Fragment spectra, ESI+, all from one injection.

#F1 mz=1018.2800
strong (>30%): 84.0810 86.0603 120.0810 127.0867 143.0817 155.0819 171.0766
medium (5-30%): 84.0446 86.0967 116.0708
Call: By mass alone: 171.0766 C7H11N2O3+, 155.0819 C7H11N2O2+, 143.0817 C6H11N2O2+, 127.0867 C6H11N2O+, 120.0810 C8H10N+, 116.0708 C5H10NO2+, 86.0967 C5H12N+, 86.0603 C4H8NO+, 84.0810 C5H10N+, 84.0446 C4H6NO+. Observed at 509 s.

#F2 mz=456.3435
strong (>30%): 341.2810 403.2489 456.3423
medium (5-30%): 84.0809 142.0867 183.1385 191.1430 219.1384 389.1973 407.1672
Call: By mass alone: 142.0867 C7H12NO2+, 84.0809 C5H10N+. Observed at 517 s.

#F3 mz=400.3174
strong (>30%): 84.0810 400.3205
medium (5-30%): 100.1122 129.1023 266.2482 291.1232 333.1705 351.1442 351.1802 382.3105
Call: Ion C21H42N3O4+, likely [M+H]+ of C21H41N3O4; structure open. (p = 0.77). Observed at 522 s.
Assigned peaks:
- 400.3205 C21H42N3O4+ (precursor)
- 266.2482 C17H32NO+
- 129.1023 C6H13N2O+
- 100.1122 C6H14N+
- 84.0810 C5H10N+

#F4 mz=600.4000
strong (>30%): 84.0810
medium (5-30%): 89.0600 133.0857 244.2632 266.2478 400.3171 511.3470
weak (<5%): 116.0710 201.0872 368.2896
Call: By mass alone: 133.0857 C6H13O3+, 89.0600 C4H9O2+, 84.0810 C5H10N+. Observed at 525 s.

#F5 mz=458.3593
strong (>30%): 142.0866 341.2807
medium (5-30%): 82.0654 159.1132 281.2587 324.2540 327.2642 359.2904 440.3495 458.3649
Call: Ion C24H48N3O5+, likely [M+H]+ of C24H47N3O5; structure open. (p = 0.77). Observed at 526 s.
Assigned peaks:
- 458.3649 C24H48N3O5+ (precursor)
- 440.3495 C24H46N3O4+ (H2O lost)
- 359.2904 C19H39N2O4+ (C5H9NO lost)
- 341.2807 C19H37N2O3+
- 327.2642 C18H35N2O3+
- 324.2540 C19H34NO3+
- 281.2587 C17H33N2O+
- 159.1132 C7H15N2O2+
- 142.0866 C7H12NO2+
- 82.0654 C5H8N+

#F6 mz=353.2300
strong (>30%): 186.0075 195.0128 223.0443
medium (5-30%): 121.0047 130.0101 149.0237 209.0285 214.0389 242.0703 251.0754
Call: Tentative composition C18H34NaO5+. Another ion of the same compound would help confirm this. Much of the strong signal is not assigned to this ion. Observed at 534 s.

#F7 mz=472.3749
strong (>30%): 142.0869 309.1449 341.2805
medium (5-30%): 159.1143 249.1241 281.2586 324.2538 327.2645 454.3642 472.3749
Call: Ion C25H50N3O5+, likely [M+H]+ of C25H49N3O5; structure open. Class: Carboxylic acids and derivatives. (p = 0.79). Observed at 547 s.
Assigned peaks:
- 472.3749 C25H50N3O5+ (precursor)
- 454.3642 C25H48N3O4+ (H2O lost)
- 341.2805 C19H37N2O3+
- 327.2645 C18H35N2O3+
- 324.2538 C19H34NO3+
- 281.2586 C17H33N2O+
- 249.1241 C13H17N2O3+
- 142.0869 C7H12NO2+

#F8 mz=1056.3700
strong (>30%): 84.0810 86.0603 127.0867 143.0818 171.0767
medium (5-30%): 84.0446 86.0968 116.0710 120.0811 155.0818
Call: By mass alone: 171.0767 C7H11N2O3+, 155.0818 C7H11N2O2+, 143.0818 C6H11N2O2+, 127.0867 C6H11N2O+, 120.0811 C8H10N+, 116.0710 C5H10NO2+, 86.0968 C5H12N+, 86.0603 C4H8NO+, 84.0810 C5H10N+, 84.0446 C4H6NO+. Observed at 550 s.

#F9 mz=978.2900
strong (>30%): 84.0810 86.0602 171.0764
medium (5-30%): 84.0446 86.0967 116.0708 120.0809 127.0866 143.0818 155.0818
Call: By mass alone: 171.0764 C7H11N2O3+, 155.0818 C7H11N2O2+, 143.0818 C6H11N2O2+, 127.0866 C6H11N2O+, 120.0809 C8H10N+, 116.0708 C5H10NO2+, 86.0967 C5H12N+, 86.0602 C4H8NO+, 84.0810 C5H10N+, 84.0446 C4H6NO+. Observed at 551 s.

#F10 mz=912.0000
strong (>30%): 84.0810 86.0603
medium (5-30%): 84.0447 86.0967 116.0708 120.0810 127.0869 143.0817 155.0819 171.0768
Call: By mass alone: 171.0768 C7H11N2O3+, 155.0819 C7H11N2O2+, 143.0817 C6H11N2O2+, 127.0869 C6H11N2O+, 120.0810 C8H10N+, 116.0708 C5H10NO2+, 86.0967 C5H12N+, 86.0603 C4H8NO+, 84.0810 C5H10N+, 84.0447 C4H6NO+. Observed at 557 s.

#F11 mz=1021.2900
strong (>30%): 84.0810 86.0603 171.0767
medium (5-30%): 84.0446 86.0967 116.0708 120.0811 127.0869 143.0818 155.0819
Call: By mass alone: 171.0767 C7H11N2O3+, 155.0819 C7H11N2O2+, 143.0818 C6H11N2O2+, 127.0869 C6H11N2O+, 120.0811 C8H10N+, 116.0708 C5H10NO2+, 86.0967 C5H12N+, 86.0603 C4H8NO+, 84.0810 C5H10N+, 84.0446 C4H6NO+. Observed at 557 s.

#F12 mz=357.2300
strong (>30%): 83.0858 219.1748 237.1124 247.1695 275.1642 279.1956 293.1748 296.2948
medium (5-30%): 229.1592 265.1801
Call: By mass alone: 83.0858 C6H11+. Observed at 604 s.

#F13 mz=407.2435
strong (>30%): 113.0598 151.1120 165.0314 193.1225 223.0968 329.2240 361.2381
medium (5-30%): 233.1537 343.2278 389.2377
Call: Ion C23H35O6+, likely [M+H]+ of C23H34O6; structure open. (p = 0.89). Observed at 615 s.
Assigned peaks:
- 361.2381 C22H33O4+ (CH2O2 lost)
- 343.2278 C22H31O3+ (CH2O2 + H2O lost)
- 233.1537 C15H21O2+
- 223.0968 C12H15O4+
- 193.1225 C12H17O2+
- 151.1120 C10H15O+
- 113.0598 C6H9O2+

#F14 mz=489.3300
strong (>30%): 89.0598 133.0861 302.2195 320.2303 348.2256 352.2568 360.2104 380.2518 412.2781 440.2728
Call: By mass alone: 133.0861 C6H13O3+, 89.0598 C4H9O2+. Observed at 624 s.

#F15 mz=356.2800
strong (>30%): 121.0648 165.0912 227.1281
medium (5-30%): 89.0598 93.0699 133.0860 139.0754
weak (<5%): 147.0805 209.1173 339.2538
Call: Tentatively CC(C)(C)CC(C)(C)c1ccc(OCCOCCOCCO)cc1 (C20H34O4, [M+NH4]+). Class: Benzene and substituted derivatives. (p = 0.64). Observed at 625 s.
Assigned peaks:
- 339.2538 C20H35O4+ (NH3 lost)
- 227.1281 C12H19O4+
- 165.0912 C10H13O2+
- 147.0805 C10H11O+
- 139.0754 C8H11O2+
- 121.0648 C8H9O+
- 93.0699 C7H9+
Candidates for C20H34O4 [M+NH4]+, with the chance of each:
- CC(C)(C)CC(C)(C)c1ccc(OCCOCCOCCO)cc1, p=64%
- CCCCCC(C)(C)c1ccc(OCCOCCOCCO)cc1, p=6%
- none of these, p=30%

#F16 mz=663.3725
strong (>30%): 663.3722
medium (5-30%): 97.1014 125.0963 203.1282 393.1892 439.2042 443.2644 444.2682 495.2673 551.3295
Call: Ion C34H56NaO11+, likely [M+Na]+ of C34H56O11; structure open. Another ion of the same compound would help confirm this. (p = 0.81). Observed at 651 s.
Assigned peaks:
- 663.3722 C34H56NaO11+ (precursor)
- 443.2644 C23H39O8+
- 393.1892 C19H30NaO7+
- 203.1282 C10H19O4+
- 125.0963 C8H13O+
- 97.1014 C7H13+

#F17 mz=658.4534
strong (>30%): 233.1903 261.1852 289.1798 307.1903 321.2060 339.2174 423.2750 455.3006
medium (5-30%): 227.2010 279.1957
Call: Ion C35H64NO10+, likely [M+NH4]+ of C35H60O10; structure open. (p = 0.84). Observed at 667 s.
Assigned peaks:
- 455.3006 C25H43O7+
- 423.2750 C24H39O6+
- 339.2174 C19H31O5+
- 321.2060 C19H29O4+
- 307.1903 C18H27O4+
- 289.1798 C18H25O3+
- 279.1957 C17H27O3+
- 261.1852 C17H25O2+
- 233.1903 C16H25O+
- 227.2010 C14H27O2+

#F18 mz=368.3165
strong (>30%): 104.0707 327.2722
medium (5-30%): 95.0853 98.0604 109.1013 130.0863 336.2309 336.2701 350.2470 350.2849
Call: Ion C22H42NO3+, likely [M+H]+ of C22H41NO3; structure open. Observed at 683 s.

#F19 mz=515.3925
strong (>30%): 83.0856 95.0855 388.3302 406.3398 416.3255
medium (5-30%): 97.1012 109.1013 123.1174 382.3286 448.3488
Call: Ion formula C27H56NaO7+; adduct and structure open. Another ion of the same compound would help confirm this. Observed at 696 s.

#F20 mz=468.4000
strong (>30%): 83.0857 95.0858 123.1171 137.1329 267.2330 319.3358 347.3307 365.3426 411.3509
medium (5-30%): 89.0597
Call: By mass alone: 137.1329 C10H17+, 123.1171 C9H15+, 95.0858 C7H11+, 89.0597 C4H9O2+, 83.0857 C6H11+. Observed at 714 s.

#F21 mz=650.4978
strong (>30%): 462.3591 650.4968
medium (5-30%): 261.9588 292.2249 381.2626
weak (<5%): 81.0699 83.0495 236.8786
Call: Ion formula C36H69NNaO7+; adduct and structure open. Another ion of the same compound would help confirm this. Observed at 720 s.

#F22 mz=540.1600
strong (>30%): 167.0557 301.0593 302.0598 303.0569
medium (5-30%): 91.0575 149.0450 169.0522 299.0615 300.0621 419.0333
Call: By mass alone: 149.0450 C5H9O5+. Observed at 722 s.

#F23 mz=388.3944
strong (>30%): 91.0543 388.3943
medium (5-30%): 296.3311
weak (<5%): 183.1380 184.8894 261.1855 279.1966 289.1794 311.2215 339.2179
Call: [M]+ of C27H50N; probably N-Benzyldimethylstearyl ammonium, CCCCCCCCCCCCCCCCCC[N+](C)(C)Cc1ccccc1 or a near isomer. Class: Benzene and substituted derivatives. (p = 0.71). Observed at 767 s.
Assigned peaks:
- 388.3943 C27H50N+ (precursor)
- 296.3311 C20H42N+ (C7H8 lost)
- 91.0543 C7H7+
Candidates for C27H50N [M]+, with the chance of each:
- N-Benzyldimethylstearyl ammonium, CCCCCCCCCCCCCCCCCC[N+](C)(C)Cc1ccccc1, p=71%
- none of these, p=29%

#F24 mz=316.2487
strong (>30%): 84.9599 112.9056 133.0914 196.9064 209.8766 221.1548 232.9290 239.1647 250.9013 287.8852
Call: Tentative composition C17H34NO4+. Observed at 797 s.

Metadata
Source given for the study: environmental samples
Acquired on: Q Exactive
Material: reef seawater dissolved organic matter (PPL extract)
Extract: solid-phase extraction (PPL)
Setting: coral reef, Moorea
Project: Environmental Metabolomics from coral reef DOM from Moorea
